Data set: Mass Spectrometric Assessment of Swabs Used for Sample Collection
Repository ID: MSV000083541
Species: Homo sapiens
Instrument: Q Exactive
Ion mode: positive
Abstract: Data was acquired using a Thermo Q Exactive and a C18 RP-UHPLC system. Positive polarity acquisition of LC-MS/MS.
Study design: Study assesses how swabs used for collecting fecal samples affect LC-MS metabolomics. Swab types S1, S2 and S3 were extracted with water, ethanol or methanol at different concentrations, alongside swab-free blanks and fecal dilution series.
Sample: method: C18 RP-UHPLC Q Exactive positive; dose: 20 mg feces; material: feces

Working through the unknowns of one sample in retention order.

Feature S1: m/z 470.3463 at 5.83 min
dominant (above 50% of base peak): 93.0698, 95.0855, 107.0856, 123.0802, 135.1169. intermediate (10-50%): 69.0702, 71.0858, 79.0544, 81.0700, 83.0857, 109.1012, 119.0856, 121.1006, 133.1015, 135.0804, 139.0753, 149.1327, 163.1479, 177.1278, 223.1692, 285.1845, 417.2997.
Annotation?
Small ions: 135.1169 C10H15+, 107.0856 C8H11+, 95.0855 C7H11+, 93.0698 C7H9+, 81.0700 C6H9+. Tentative formulas, best first: C26H48NO6+ 0.76. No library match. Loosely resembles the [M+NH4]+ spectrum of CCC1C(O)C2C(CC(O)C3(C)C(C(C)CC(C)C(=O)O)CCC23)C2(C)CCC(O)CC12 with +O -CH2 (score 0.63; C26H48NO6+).

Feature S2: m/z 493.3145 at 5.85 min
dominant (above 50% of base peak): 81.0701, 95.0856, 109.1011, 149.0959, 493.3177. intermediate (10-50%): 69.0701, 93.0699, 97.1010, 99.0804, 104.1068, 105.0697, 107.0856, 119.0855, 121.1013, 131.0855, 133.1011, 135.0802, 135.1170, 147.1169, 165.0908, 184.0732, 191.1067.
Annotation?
Small ions: 133.1011 C10H13+, 109.1011 C8H13+, 107.0856 C8H11+, 95.0856 C7H11+, 81.0701 C6H9+. No confident formula. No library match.

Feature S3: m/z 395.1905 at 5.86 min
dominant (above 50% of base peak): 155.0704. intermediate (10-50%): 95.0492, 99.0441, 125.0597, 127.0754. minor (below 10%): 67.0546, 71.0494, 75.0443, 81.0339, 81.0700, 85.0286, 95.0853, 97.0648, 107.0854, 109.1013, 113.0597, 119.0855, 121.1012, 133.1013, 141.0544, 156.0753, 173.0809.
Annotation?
Likely formula C17H30O10 ([M+H]+, ion C17H31O10+). Confidence 0.78.
Candidates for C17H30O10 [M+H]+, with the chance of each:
  10% COCC1OC(OC2C3COC(O3)C(OC)C2OC)C(OC)C(OC)C1O (in silico)
  3% COCC1OC(OC2C3COC(O3)C(O)C2OC)C(OC)C(OC)C1OC (in silico)
  3% COCC1OC(OC2C=C(OC)C(O)OC2CO)C(OC)C(OC)C1OC
  3% COCC1OC(OC2C3COC(O3)C(OC)C2OC)C(O)C(OC)C1OC (in silico)
  81% other
